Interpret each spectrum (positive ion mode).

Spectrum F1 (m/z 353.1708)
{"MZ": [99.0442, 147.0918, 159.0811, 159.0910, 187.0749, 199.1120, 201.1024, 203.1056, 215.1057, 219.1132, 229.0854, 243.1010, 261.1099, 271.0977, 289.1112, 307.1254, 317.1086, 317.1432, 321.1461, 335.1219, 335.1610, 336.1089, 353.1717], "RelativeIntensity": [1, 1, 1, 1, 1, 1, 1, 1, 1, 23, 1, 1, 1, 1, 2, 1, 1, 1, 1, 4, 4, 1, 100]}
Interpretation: Best ion formula, uncertain: C17H25N2O6+. Another ion of the same compound would help confirm this. tR 3.2 min.
Peak formulas, by exact mass: 353.1717 C17H25N2O6+ precursor | 335.1610 C17H23N2O5+ loss of H2O | 243.1010 C15H15O3+ | 219.1132 C12H15N2O2+

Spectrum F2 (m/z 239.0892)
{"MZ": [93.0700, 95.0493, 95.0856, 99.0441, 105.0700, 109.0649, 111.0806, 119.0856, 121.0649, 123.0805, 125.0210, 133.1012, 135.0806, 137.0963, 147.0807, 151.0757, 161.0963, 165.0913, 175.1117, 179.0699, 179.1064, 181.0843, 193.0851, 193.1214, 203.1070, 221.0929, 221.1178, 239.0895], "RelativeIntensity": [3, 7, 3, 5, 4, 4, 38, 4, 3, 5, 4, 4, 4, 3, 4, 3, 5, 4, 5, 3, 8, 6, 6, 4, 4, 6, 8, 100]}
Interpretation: Likely formula C10H16O5 ([M+Na]+, ion C10H16NaO5+). tR 3.5 min.
Peak formulas, by exact mass: 239.0895 C10H16NaO5+ precursor | 181.0843 C8H14NaO3+ loss of C2H2O2 | 179.0699 C10H11O3+ loss of H5NaO2 | 165.0913 C10H13O2+ loss of H3NaO3 | 151.0757 C9H11O2+ loss of CH5NaO3 | 147.0807 C10H11O+ loss of H5NaO4 | 137.0963 C9H13O+ | 135.0806 C9H11O+ | 125.0210 C4H6NaO3+ | 121.0649 C8H9O+ | 119.0856 C9H11+ | 111.0806 C7H11O+ | 109.0649 C7H9O+ | 105.0700 C8H9+ | 99.0441 C5H7O2+ | 95.0856 C7H11+ | 95.0493 C6H7O+ | 93.0700 C7H9+

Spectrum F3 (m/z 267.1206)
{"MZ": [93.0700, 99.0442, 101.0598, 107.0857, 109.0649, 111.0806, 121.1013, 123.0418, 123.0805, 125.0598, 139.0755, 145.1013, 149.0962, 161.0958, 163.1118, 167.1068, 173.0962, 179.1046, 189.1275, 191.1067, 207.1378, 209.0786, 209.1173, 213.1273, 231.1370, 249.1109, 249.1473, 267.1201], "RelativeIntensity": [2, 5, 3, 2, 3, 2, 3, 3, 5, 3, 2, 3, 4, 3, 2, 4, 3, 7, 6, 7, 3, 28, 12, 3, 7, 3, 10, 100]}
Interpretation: Likely formula C12H20O5 ([M+Na]+, ion C12H20NaO5+). tR 3.5 min.
Peak formulas, by exact mass: 267.1201 C12H20NaO5+ precursor | 209.1173 C12H17O3+ loss of H3NaO2 | 209.0786 C9H14NaO4+ loss of C3H6O | 191.1067 C12H15O2+ loss of H5NaO3 | 179.1046 C9H16NaO2+ loss of C3H4O3 | 173.0962 C12H13O+ loss of H7NaO4 | 167.1068 C10H15O2+ | 163.1118 C11H15O+ | 161.0958 C11H13O+ | 149.0962 C10H13O+ | 145.1013 C11H13+ | 139.0755 C8H11O2+ | 125.0598 C7H9O2+ | 123.0418 C5H8NaO2+ | 111.0806 C7H11O+ | 109.0649 C7H9O+ | 107.0857 C8H11+ | 101.0598 C5H9O2+ | 99.0442 C5H7O2+ | 93.0700 C7H9+

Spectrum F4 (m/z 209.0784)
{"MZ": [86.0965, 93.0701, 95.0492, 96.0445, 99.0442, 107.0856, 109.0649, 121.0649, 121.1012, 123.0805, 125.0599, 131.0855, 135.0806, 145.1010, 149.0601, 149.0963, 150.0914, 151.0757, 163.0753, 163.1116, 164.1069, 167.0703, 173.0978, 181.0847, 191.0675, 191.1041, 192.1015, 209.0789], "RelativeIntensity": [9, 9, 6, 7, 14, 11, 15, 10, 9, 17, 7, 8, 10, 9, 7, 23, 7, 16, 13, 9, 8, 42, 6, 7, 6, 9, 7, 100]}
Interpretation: Precursor loses H2O to 191.0675. Low-mass fragments fit 167.0703 C9H11O3+, 125.0599 C7H9O2+, 109.0649 C7H9O+, 107.0856 C8H11+, 99.0442 C5H7O2+, 95.0492 C6H7O+, 93.0701 C7H9+. tR 3.2 min.

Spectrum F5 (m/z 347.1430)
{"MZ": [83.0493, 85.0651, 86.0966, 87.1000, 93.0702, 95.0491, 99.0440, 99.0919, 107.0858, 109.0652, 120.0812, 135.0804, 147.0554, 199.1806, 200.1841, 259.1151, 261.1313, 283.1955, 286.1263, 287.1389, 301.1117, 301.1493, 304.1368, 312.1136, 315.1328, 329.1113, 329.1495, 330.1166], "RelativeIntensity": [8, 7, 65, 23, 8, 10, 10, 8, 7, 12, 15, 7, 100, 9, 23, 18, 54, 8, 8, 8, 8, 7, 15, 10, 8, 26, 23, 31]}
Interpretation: Precursor loses NH3 to 330.1166, HNCO to 304.1368. Formula candidates: C18H23N2O3S+, score 0.83; C12H24N2NaO8+, score 0.16. If right, neutral C18H22N2O3S, [M+H]+. Under C18H23N2O3S+: main product ions: 330.1166 C18H20NO3S+, 304.1368 C17H22NO2S+, 287.1389 C16H19N2O3+, 286.1263 C17H20NOS+, 261.1313 C16H21OS+, 259.1151 C16H19OS+, 147.0554 C8H7N2O+, 135.0804 C9H11O+, 120.0812 C8H10N+, 109.0652 C7H9O+, 107.0858 C8H11+, 99.0919 C5H11N2+, 99.0440 C5H7O2+, 95.0491 C6H7O+, 93.0702 C7H9+, 86.0966 C5H12N+, 85.0651 C5H9O+, 83.0493 C5H7O+. tR 3.2 min.

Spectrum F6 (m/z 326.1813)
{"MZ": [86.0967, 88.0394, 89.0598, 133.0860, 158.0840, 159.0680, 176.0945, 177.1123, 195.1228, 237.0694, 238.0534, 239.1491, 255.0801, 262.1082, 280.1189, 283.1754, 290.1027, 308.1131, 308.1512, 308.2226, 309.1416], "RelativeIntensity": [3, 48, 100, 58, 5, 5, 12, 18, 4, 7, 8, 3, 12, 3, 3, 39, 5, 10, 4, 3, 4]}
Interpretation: Tentatively NC(=O)OCCOCCOCCOCCOCCOCCO (C13H27NO8, [M+H]+). tR 3.2 min.
Peak formulas, by exact mass: 283.1754 C12H27O7+ loss of HNCO | 177.1123 C8H17O4+ | 89.0598 C4H9O2+ | 88.0394 C3H6NO2+
Candidates for C13H27NO8 [M+H]+, with the chance of each: NC(=O)OCCOCCOCCOCCOCCOCCO (0.65) | not listed (0.35)

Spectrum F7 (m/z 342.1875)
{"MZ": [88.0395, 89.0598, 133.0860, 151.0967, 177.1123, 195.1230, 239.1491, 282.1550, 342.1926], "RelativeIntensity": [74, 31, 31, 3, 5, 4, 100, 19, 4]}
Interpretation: Best ion formula, uncertain: C12H28N3O8+. tR 3.1 min.
Peak formulas, by exact mass: 282.1550 C11H24NO7+ loss of CH4N2O | 239.1491 C10H23O6+ | 177.1123 C8H17O4+ | 89.0598 C4H9O2+ | 88.0395 C3H6NO2+

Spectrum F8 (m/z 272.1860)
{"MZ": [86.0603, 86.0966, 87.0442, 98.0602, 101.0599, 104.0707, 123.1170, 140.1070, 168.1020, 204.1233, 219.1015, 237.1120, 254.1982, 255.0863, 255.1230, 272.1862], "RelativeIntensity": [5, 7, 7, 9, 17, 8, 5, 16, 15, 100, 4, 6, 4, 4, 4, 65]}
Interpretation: Best ion formula, uncertain: C14H26NO4+. tR 3.6 min.
Peak formulas, by exact mass: 272.1862 C14H26NO4+ precursor | 204.1233 C9H18NO4+ loss of C5H8 | 168.1020 C9H14NO2+ | 140.1070 C8H14NO+ | 123.1170 C9H15+ | 104.0707 C4H10NO2+ | 101.0599 C5H9O2+ | 98.0602 C5H8NO+ | 87.0442 C4H7O2+ | 86.0966 C5H12N+ | 86.0603 C4H8NO+

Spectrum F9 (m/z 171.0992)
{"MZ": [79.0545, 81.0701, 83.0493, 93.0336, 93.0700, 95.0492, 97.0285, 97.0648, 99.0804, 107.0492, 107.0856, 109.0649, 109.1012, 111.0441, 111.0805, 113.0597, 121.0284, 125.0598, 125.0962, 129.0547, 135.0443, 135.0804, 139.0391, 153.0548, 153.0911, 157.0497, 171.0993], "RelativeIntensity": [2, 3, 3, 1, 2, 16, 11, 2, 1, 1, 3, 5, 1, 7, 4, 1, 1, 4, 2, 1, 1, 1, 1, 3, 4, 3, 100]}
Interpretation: Best ion formula, uncertain: C7H16NaO3+. Another ion of the same compound would help confirm this. tR 3.3 min.

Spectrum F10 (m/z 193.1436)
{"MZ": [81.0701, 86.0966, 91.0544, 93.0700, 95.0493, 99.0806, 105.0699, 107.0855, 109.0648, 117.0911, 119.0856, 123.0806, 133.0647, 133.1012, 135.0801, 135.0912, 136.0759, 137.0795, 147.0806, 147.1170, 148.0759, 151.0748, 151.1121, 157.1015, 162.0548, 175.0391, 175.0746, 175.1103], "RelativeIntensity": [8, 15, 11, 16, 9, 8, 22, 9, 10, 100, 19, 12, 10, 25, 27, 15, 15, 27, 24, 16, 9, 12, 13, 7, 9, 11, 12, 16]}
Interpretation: Low-mass fragments fit 135.0912 C8H11N2+, 117.0911 C6H13O2+, 86.0966 C5H12N+. tR 3.3 min.

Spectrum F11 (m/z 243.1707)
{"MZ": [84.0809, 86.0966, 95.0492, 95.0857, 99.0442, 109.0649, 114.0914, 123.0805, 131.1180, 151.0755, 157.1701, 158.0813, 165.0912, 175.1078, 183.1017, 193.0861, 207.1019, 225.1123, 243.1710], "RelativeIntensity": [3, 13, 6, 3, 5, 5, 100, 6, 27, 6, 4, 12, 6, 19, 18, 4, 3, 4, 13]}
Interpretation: Likely formula C12H22N2O3 ([M+H]+, ion C12H23N2O3+). Class: Carboxylic acids and derivatives. tR 3.5 min.
Peak formulas, by exact mass: 243.1710 C12H23N2O3+ precursor | 183.1017 C10H15O3+ loss of C2H8N2 | 175.1078 C7H15N2O3+ loss of C5H8 | 165.0912 C10H13O2+ loss of C2H10N2O | 158.0813 C7H12NO3+ loss of C5H11N | 151.0755 C9H11O2+ loss of C3H12N2O | 131.1180 C6H15N2O+ | 114.0914 C6H12NO+ | 109.0649 C7H9O+ | 99.0442 C5H7O2+ | 95.0492 C6H7O+ | 86.0966 C5H12N+

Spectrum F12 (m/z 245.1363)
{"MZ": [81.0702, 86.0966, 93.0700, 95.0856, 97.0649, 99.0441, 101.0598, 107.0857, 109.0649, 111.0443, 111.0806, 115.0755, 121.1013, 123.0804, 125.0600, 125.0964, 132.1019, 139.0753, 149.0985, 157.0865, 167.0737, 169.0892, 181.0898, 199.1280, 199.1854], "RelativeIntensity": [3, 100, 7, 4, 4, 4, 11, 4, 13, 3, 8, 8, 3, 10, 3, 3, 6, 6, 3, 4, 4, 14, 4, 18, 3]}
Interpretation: Low-mass fragments fit 93.0700 C7H9+, 86.0966 C5H12N+. Possible markers: 86.0966 (leucine or isoleucine immonium). tR 3.4 min.

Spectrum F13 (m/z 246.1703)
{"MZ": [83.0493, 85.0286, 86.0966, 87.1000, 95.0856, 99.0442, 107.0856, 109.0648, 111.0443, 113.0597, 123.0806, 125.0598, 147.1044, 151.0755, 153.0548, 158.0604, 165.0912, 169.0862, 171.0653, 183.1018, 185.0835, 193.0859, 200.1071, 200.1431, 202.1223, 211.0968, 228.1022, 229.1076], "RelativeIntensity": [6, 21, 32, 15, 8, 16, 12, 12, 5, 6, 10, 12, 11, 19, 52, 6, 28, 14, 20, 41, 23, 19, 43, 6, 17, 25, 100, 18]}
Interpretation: Best ion formula, uncertain: C12H24NO4+. tR 3.2 min.

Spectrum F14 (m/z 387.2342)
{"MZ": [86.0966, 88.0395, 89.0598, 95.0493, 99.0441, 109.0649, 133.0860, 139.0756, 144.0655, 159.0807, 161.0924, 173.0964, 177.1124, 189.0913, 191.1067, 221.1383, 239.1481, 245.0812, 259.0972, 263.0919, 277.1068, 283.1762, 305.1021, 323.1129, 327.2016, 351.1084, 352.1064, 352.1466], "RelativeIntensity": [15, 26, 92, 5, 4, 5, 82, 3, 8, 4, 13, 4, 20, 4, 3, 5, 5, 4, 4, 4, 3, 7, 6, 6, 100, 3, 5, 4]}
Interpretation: Likely formula C15H31NO9 ([M+NH4]+, ion C15H35N2O9+). tR 3.6 min.
Peak formulas, by exact mass: 327.2016 C14H31O8+ loss of CH4N2O | 283.1762 C12H27O7+ | 239.1481 C10H23O6+ | 221.1383 C10H21O5+ | 177.1124 C8H17O4+ | 161.0924 C6H13N2O3+ | 159.0807 C11H11O+ | 144.0655 C6H10NO3+ | 109.0649 C7H9O+ | 95.0493 C6H7O+ | 89.0598 C4H9O2+ | 88.0395 C3H6NO2+ | 86.0966 C5H12N+
Candidates for C15H31NO9 [M+NH4]+, with the chance of each: NC(=O)OCCOCCOCCOCCOCCOCCOCCO (in silico) (0.20) | not listed (0.80)

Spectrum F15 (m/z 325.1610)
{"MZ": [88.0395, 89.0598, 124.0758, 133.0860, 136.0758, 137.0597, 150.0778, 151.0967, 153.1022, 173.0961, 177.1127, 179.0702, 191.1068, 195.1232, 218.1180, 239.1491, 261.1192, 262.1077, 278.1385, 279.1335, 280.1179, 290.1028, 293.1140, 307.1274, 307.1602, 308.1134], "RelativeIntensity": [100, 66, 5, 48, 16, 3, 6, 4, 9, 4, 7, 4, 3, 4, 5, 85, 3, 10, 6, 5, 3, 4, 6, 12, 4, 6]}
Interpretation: Best ion formula, uncertain: C12H25N2O8+. tR 3.1 min.
Peak formulas, by exact mass: 239.1491 C10H23O6+ loss of C2H2N2O2 | 179.0702 C10H11O3+ | 177.1127 C8H17O4+ | 153.1022 C8H13N2O+ | 151.0967 C6H15O4+ | 136.0758 C8H10NO+ | 124.0758 C7H10NO+ | 89.0598 C4H9O2+ | 88.0395 C3H6NO2+

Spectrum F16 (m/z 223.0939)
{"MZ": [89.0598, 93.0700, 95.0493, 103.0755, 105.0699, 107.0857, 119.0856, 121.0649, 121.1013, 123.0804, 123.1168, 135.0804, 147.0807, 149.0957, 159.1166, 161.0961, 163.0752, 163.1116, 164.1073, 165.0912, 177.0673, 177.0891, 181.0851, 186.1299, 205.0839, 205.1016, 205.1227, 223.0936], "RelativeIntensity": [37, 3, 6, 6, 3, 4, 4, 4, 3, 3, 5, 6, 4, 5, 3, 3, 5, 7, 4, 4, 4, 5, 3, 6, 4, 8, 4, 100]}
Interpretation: Best ion formula, uncertain: C10H16NaO4+. tR 3.3 min.
Peak formulas, by exact mass: 223.0936 C10H16NaO4+ precursor | 205.0839 C10H14NaO3+ loss of H2O | 181.0851 C10H13O3+ loss of H3NaO | 177.0891 C9H14NaO2+ loss of CH2O2 | 165.0912 C10H13O2+ loss of H3NaO2 | 163.0752 C10H11O2+ loss of H5NaO2 | 149.0957 C10H13O+ loss of H3NaO3 | 147.0807 C10H11O+ loss of H5NaO3 | 135.0804 C9H11O+ loss of CH5NaO3 | 121.0649 C8H9O+ | 119.0856 C9H11+ | 107.0857 C8H11+ | 105.0699 C8H9+ | 103.0755 C5H11O2+ | 95.0493 C6H7O+ | 93.0700 C7H9+ | 89.0598 C4H9O2+

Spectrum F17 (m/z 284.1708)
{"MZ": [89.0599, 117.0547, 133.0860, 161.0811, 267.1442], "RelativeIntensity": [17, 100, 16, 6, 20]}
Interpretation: Tentatively COC(=O)COCCOCCOCCOCCO (C11H22O7, [M+NH4]+). Class: Carboxylic acids and derivatives. tR 3.4 min.
Peak formulas, by exact mass: 267.1442 C11H23O7+ loss of NH3 | 117.0547 C5H9O3+ | 89.0599 C4H9O2+
Candidates for C11H22O7 [M+NH4]+, with the chance of each: COC(=O)COCCOCCOCCOCCO (0.69) | not listed (0.31)

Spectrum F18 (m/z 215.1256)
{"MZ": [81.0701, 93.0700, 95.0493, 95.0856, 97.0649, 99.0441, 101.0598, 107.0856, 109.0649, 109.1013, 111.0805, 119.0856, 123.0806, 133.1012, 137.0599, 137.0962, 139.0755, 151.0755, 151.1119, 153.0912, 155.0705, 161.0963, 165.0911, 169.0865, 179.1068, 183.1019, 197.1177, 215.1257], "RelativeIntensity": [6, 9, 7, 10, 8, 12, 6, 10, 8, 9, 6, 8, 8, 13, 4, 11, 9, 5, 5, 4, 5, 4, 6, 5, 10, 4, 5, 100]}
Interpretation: Likely formula C9H20O4 ([M+Na]+, ion C9H20NaO4+). Another ion of the same compound would help confirm this. tR 3.6 min.
Peak formulas, by exact mass: 215.1257 C9H20NaO4+ precursor | 137.0962 C9H13O+ loss of H7NaO3 | 119.0856 C9H11+ loss of H9NaO4 | 111.0805 C7H11O+ | 109.1013 C8H13+ | 109.0649 C7H9O+ | 107.0856 C8H11+ | 101.0598 C5H9O2+ | 99.0441 C5H7O2+ | 97.0649 C6H9O+ | 95.0856 C7H11+ | 95.0493 C6H7O+ | 93.0700 C7H9+ | 81.0701 C6H9+

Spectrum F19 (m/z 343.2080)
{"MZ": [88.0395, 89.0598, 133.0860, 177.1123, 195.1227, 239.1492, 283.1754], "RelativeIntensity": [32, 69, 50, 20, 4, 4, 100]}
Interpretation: Tentatively NC(=O)OCCOCCOCCOCCOCCOCCO (C13H27NO8, [M+NH4]+). Class: Carboxylic acids and derivatives. tR 3.3 min.
Peak formulas, by exact mass: 283.1754 C12H27O7+ loss of CH4N2O | 177.1123 C8H17O4+ | 89.0598 C4H9O2+ | 88.0395 C3H6NO2+
Candidates for C13H27NO8 [M+NH4]+, with the chance of each: NC(=O)OCCOCCOCCOCCOCCOCCO (0.62) | not listed (0.38)

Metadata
Source given for the study: environmental samples
MS platform: Q Exactive
Preparation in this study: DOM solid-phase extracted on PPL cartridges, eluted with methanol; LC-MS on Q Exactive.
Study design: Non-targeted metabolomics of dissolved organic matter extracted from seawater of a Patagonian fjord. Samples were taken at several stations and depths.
Run details: material: seawater dissolved organic matter (PPL extract); extract: PPL solid-phase extraction, methanol; setting: water depth 2 m
Title: DOM - Patagonia Fjord
